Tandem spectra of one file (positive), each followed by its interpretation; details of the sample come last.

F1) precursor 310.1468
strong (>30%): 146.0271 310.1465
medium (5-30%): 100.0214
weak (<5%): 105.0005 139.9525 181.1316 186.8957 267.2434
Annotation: Tentative composition C16H24NO3S+. This scan alone may not settle the call. Estimated probability 0.77. Elutes at 115 s.
Ranked candidates for C16H23NO3S [M+H]+: CCC(C)(C)c1ccc(OCC2NC(C(=O)O)CS2)cc1: 0.16 | Cc1ccc(C(C)(C)C)c(OCC2NC(C(=O)O)CS2)c1: 0.05 | not listed: 0.79
Annotated peaks: m/z 310.1465 C16H24NO3S+ (precursor) | m/z 146.0271 C5H8NO2S+ | m/z 100.0214 C4H6NS+

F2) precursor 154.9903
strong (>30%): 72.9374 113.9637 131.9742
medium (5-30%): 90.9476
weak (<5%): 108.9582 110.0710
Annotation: Reads as inorganic or metal-containing ion. Estimated probability 0.80. Elutes at 115 s.

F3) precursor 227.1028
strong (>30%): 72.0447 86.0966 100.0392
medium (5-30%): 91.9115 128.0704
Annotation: Tentative composition C10H15N2O4+. Another ion of the same compound would help confirm this. Estimated probability 0.84. Elutes at 122 s.
Annotated peaks: m/z 128.0704 C6H10NO2+ (loss of C4H5NO2) | m/z 100.0392 C4H6NO2+ | m/z 86.0966 C5H12N+ | m/z 72.0447 C3H6NO+

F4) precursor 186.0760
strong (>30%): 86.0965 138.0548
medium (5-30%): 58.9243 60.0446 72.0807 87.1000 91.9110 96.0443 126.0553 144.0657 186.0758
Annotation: Tentatively N-acetylglucosamine, CC(=O)NC1C(O)OC(CO)C(O)C1O or a related isomer (C8H15NO6, [M+H-2H2O]+). Estimated probability 0.56. Elutes at 123 s.
Ranked candidates: N-acetylglucosamine, CC(=O)NC1C(O)OC(CO)C(O)C1O as [M+H-2H2O]+: 0.28 | CC(=O)NC1C2OCC(O2)C(O)C1O as [M+H-H2O]+: 0.06 | N-Acetyl-D-Mannosamine, CC(=O)NC(C=O)C(O)C(O)C(O)CO as [M+H-2H2O]+: 0.04 | CC(=O)NC1=CC(O)C(CO)OC1O as [M+H-H2O]+: 0.04 | not listed: 0.58
Annotated peaks: m/z 186.0758 C8H12NO4+ (precursor) | m/z 144.0657 C6H10NO3+ (loss of C2H2O) | m/z 138.0548 C7H8NO2+ (loss of CH4O2) | m/z 126.0553 C6H8NO2+ (loss of C2H4O2) | m/z 96.0443 C5H6NO+ (loss of C3H6O3) | m/z 86.0965 C5H12N+ (loss of C3O4) | m/z 72.0807 C4H10N+ | m/z 60.0446 C2H6NO+

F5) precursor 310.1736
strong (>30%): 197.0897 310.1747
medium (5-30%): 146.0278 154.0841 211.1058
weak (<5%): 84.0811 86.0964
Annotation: Likely formula C13H25N3O4 ([M+Na]+, ion C13H25N3NaO4+). Estimated probability 0.80. Elutes at 128 s.
Annotated peaks: m/z 310.1747 C13H25N3NaO4+ (precursor) | m/z 211.1058 C8H16N2NaO3+ (loss of C5H9NO) | m/z 197.0897 C7H14N2NaO3+ | m/z 154.0841 C6H13NNaO2+ | m/z 86.0964 C5H12N+ | m/z 84.0811 C5H10N+

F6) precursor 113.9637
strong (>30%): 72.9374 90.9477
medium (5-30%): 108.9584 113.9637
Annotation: Likely iron adduct ion: FeC2H4NO+. Estimated probability 0.97. Elutes at 129 s.

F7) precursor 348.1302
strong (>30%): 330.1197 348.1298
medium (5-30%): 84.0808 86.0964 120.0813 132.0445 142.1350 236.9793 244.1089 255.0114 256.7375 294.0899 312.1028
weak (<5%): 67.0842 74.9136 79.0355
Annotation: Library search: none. No formula scored well. Losses from the precursor: H2O to 330.1197. Small ions: 120.0813 C8H10N+, 86.0964 C5H12N+, 84.0808 C5H10N+. Elutes at 130 s.

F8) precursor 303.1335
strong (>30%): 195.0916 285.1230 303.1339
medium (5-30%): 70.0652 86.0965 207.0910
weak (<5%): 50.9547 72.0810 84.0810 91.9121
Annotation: [M+H]+ of C16H18N2O4; best candidate, uncertain: Aspergillspin B, OCC(O)C(O)CC(O)c1nccc2c1[nH]c1ccccc12. Estimated probability 0.53. Elutes at 130 s.
Ranked candidates for C16H18N2O4 [M+H]+: Aspergillspin B, OCC(O)C(O)CC(O)c1nccc2c1[nH]c1ccccc12: 0.53 | not listed: 0.47
Annotated peaks: m/z 303.1339 C16H19N2O4+ (precursor) | m/z 285.1230 C16H17N2O3+ (loss of H2O) | m/z 207.0910 C14H11N2+ (loss of C2H8O4) | m/z 195.0916 C13H11N2+ | m/z 86.0965 C5H12N+ | m/z 72.0810 C4H10N+ | m/z 70.0652 C4H8N+

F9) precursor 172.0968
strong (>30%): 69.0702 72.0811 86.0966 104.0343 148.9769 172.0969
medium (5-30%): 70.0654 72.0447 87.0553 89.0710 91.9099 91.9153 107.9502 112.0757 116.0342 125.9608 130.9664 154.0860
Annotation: Likely formula C8H13NO3 ([M+H]+, ion C8H14NO3+). Estimated probability 0.71. Elutes at 132 s.
Annotated peaks: m/z 172.0969 C8H14NO3+ (precursor) | m/z 154.0860 C8H12NO2+ (loss of H2O) | m/z 116.0342 C4H6NO3+ (loss of C4H8) | m/z 112.0757 C6H10NO+ (loss of C2H4O2) | m/z 104.0343 C3H6NO3+ (loss of C5H8) | m/z 86.0966 C5H12N+ (loss of C3H2O3) | m/z 72.0811 C4H10N+ | m/z 72.0447 C3H6NO+ | m/z 70.0654 C4H8N+ | m/z 69.0702 C5H9+

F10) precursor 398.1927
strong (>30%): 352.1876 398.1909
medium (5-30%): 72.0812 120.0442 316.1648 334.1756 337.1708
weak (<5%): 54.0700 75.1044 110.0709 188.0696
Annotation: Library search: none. Ranked ion formulas (unconfirmed): C19H32N3O2S2+ 0.35; C18H28N3O7+ 0.26; C21H29NNaO5+ 0.12. Losses from the precursor: CH2O2 to 352.1876. Small ions: 110.0709 C5H8N3+, 72.0812 C4H10N+. Elutes at 133 s.

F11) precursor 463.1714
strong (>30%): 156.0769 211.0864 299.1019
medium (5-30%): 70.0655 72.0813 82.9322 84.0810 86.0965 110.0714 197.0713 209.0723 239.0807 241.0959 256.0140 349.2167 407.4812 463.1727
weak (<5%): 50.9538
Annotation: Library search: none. No formula scored well. Small ions: 156.0769 C6H10N3O2+, 110.0714 C5H8N3+, 86.0965 C5H12N+, 84.0810 C5H10N+, 72.0813 C4H10N+, 70.0655 C4H8N+. Elutes at 135 s.

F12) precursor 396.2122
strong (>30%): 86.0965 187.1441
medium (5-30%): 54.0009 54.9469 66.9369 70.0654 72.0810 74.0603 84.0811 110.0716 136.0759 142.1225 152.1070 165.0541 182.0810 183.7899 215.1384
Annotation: Likely formula C19H29N3O6 ([M+H]+, ion C19H30N3O6+). Estimated probability 0.95. Elutes at 137 s.
Ranked candidates for C19H29N3O6 [M+H]+: Thr-Leu-Tyr, CC(C)CC(NC(=O)C(N)C(C)O)C(=O)NC(Cc1ccc(O)cc1)C(=O)O: 0.27 | Thr-Ile-Tyr, CCC(C)C(NC(=O)C(N)C(C)O)C(=O)NC(Cc1ccc(O)cc1)C(=O)O: 0.11 | not listed: 0.62
Annotated peaks: m/z 215.1384 C10H19N2O3+ | m/z 187.1441 C9H19N2O2+ | m/z 182.0810 C9H12NO3+ | m/z 165.0541 C9H9O3+ | m/z 152.1070 C9H14NO+ | m/z 142.1225 C8H16NO+ | m/z 136.0759 C8H10NO+ | m/z 110.0716 C5H8N3+ | m/z 86.0965 C5H12N+ | m/z 84.0811 C5H10N+ | m/z 74.0603 C3H8NO+ | m/z 72.0810 C4H10N+ | m/z 70.0654 C4H8N+

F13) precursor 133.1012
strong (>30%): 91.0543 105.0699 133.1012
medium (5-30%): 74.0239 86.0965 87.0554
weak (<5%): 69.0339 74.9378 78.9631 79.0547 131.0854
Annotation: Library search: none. No formula scored well. Losses from the precursor: C2H4 to 105.0699, C3H6 to 91.0543. Small ions: 105.0699 C8H9+, 91.0543 C7H7+. Elutes at 139 s.

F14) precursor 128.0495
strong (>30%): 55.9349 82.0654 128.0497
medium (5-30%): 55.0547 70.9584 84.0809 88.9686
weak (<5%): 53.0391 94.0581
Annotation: The ion is C9H6N+. Another ion of the same compound would help confirm this. Elutes at 139 s.

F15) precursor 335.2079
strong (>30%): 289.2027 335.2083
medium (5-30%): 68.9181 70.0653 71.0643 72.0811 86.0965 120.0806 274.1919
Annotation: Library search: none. Ranked ion formulas (unconfirmed): C17H27N4O3+ 0.76. If right, neutral C17H26N4O3, [M+H]+. If C17H27N4O3+: assigned ions: 289.2027 C16H25N4O+, 274.1919 C16H24N3O+, 120.0806 C8H10N+, 86.0965 C5H12N+, 72.0811 C4H10N+, 70.0653 C4H8N+. Losses from the precursor: CH2O2 to 289.2027. Elutes at 139 s.

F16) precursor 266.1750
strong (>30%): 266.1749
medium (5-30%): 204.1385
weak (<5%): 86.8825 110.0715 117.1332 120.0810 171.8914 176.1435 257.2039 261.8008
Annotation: Likely formula C15H23NO3 ([M+H]+, ion C15H24NO3+). Estimated probability 0.80. Elutes at 139 s.
Ranked candidates for C15H23NO3 [M+H]+: CCCCC12CCC3CC4(OCCO4)C1CC(=O)N32: 0.09 | COCOCC1CCCC23CCCC2C=CC(=O)N13: 0.04 | not listed: 0.87
Annotated peaks: m/z 266.1749 C15H24NO3+ (precursor) | m/z 204.1385 C13H18NO+ (loss of C2H6O2) | m/z 176.1435 C12H18N+ (loss of C3H6O3) | m/z 120.0810 C8H10N+

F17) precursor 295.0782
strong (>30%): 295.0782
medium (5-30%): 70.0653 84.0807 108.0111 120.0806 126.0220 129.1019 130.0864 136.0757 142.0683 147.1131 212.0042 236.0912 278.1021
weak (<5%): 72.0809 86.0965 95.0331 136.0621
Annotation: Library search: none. Ranked ion formulas (unconfirmed): C10H19N2O4S2+ 0.20. Small ions: 136.0757 C8H10NO+, 120.0806 C8H10N+, 86.0965 C5H12N+, 84.0807 C5H10N+, 72.0809 C4H10N+, 70.0653 C4H8N+. Elutes at 141 s.

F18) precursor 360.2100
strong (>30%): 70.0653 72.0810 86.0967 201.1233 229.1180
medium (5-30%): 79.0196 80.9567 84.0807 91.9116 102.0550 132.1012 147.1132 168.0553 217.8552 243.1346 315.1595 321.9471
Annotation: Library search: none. No formula scored well. Small ions: 147.1132 C6H15N2O2+, 102.0550 C4H8NO2+, 86.0967 C5H12N+, 84.0807 C5H10N+, 72.0810 C4H10N+, 70.0653 C4H8N+. Elutes at 144 s.

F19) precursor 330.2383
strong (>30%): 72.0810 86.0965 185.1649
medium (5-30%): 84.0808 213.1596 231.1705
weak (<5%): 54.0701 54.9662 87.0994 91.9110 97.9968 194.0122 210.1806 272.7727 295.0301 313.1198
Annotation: Likely formula C16H31N3O4 ([M+H]+, ion C16H32N3O4+). Estimated probability 0.98. Elutes at 147 s.
Ranked candidates for C16H31N3O4 [M+H]+: Leu-Val-Val, CC(C)CC(N)C(=O)NC(C(=O)NC(C(=O)O)C(C)C)C(C)C: 0.11 | Ile-Val-Val, CCC(C)C(N)C(=O)NC(C(=O)NC(C(=O)O)C(C)C)C(C)C: 0.05 | Val-Ile-Val, CCC(C)C(NC(=O)C(N)C(C)C)C(=O)NC(C(=O)O)C(C)C: 0.05 | Val-Leu-Val, CC(C)CC(NC(=O)C(N)C(C)C)C(=O)NC(C(=O)O)C(C)C: 0.03 | not listed: 0.76
Annotated peaks: m/z 231.1705 C11H23N2O3+ (loss of C5H9NO) | m/z 213.1596 C11H21N2O2+ | m/z 185.1649 C10H21N2O+ | m/z 86.0965 C5H12N+ | m/z 84.0808 C5H10N+ | m/z 72.0810 C4H10N+

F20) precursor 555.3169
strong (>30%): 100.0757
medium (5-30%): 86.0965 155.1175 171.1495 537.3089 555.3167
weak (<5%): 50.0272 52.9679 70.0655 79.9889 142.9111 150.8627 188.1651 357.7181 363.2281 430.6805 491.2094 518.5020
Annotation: Likely formula C30H42N4O6 ([M+H]+, ion C30H43N4O6+). This scan alone may not settle the call. Estimated probability 0.76. Elutes at 147 s.
Annotated peaks: m/z 555.3167 C30H43N4O6+ (precursor) | m/z 537.3089 C30H41N4O5+ (loss of H2O) | m/z 171.1495 C9H19N2O+ | m/z 155.1175 C8H15N2O+ | m/z 100.0757 C5H10NO+ | m/z 86.0965 C5H12N+

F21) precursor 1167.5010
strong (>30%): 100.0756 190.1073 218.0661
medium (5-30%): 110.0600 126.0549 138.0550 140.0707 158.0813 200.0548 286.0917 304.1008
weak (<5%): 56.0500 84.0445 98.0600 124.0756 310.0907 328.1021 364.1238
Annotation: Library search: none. No formula scored well. Small ions: 158.0813 C7H12NO3+, 140.0707 C7H10NO2+, 138.0550 C7H8NO2+, 126.0549 C6H8NO2+, 110.0600 C6H8NO+, 100.0756 C5H10NO+. Elutes at 151 s.

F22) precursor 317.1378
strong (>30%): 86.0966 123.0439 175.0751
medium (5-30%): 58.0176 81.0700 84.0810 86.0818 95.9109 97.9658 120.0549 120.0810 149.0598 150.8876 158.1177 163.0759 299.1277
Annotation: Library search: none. No formula scored well. Losses from the precursor: H2O to 299.1277. Small ions: 158.1177 C8H16NO2+, 123.0439 C7H7O2+, 120.0810 C8H10N+, 86.0966 C5H12N+, 84.0810 C5H10N+, 81.0700 C6H9+. Elutes at 152 s.

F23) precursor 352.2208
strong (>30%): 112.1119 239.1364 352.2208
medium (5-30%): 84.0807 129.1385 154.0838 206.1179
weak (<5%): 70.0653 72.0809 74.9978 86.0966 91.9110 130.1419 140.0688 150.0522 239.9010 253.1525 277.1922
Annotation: Tentative composition C16H31N3NaO4+. Estimated probability 0.59. Elutes at 153 s.
Annotated peaks: m/z 352.2208 C16H31N3NaO4+ (precursor) | m/z 277.1922 C16H25N2O2+ (loss of H6NNaO2) | m/z 253.1525 C11H22N2NaO3+ (loss of C5H9NO) | m/z 239.1364 C10H20N2NaO3+ | m/z 154.0838 C6H13NNaO2+ | m/z 150.0522 C6H9NNaO2+ | m/z 140.0688 C5H11NNaO2+ | m/z 129.1385 C7H17N2+ | m/z 112.1119 C7H14N+ | m/z 86.0966 C5H12N+ | m/z 84.0807 C5H10N+ | m/z 72.0809 C4H10N+ | m/z 70.0653 C4H8N+

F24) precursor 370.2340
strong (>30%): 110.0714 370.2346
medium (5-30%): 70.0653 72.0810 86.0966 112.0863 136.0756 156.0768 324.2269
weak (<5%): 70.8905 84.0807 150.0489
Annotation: Tentative composition C18H32N3O5+. Estimated probability 0.84. Elutes at 154 s.
Annotated peaks: m/z 370.2346 C18H32N3O5+ (precursor) | m/z 156.0768 C6H10N3O2+ | m/z 136.0756 C8H10NO+ | m/z 112.0863 C5H10N3+ | m/z 110.0714 C5H8N3+ | m/z 86.0966 C5H12N+ | m/z 84.0807 C5H10N+ | m/z 72.0810 C4H10N+ | m/z 70.0653 C4H8N+

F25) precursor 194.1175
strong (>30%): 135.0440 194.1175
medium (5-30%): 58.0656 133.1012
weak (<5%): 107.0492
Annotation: [M]+ of C11H16NO2; best candidate, uncertain: (4-carboxyphenyl)methyl-trimethylazanium, C[N+](C)(C)Cc1ccc(C(=O)O)cc1. Estimated probability 0.58. Elutes at 155 s.
Ranked candidates for C11H16NO2 [M]+: (4-carboxyphenyl)methyl-trimethylazanium, C[N+](C)(C)Cc1ccc(C(=O)O)cc1: 0.58 | (3-carboxyphenyl)methyl-trimethylazanium, C[N+](C)(C)Cc1cccc(C(=O)O)c1: 0.06 | not listed: 0.36
Annotated peaks: m/z 194.1175 C11H16NO2+ (precursor) | m/z 135.0440 C8H7O2+ (loss of C3H9N) | m/z 133.1012 C10H13+ (loss of CH3NO2) | m/z 107.0492 C7H7O+ (loss of C4H9NO) | m/z 58.0656 C3H8N+

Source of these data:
Source: Mus musculus
Instrument: Q Exactive
Preparation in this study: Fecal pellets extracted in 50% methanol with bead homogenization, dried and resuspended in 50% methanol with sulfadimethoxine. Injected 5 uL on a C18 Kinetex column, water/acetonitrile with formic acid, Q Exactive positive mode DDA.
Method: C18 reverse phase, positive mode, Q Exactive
Treatment: vehicle (borate-buffered saline)
Latitude and longitude as deposited: 40.10 N, 107.25 W
Setting: normal light:dark cycle
Strain: C57BL/6N
Material: feces
Social defeat: SHC
Time: day -1
Dataset: ONR Primary - Stool
Keywords: GNPS, stool, sleep, metabolomics
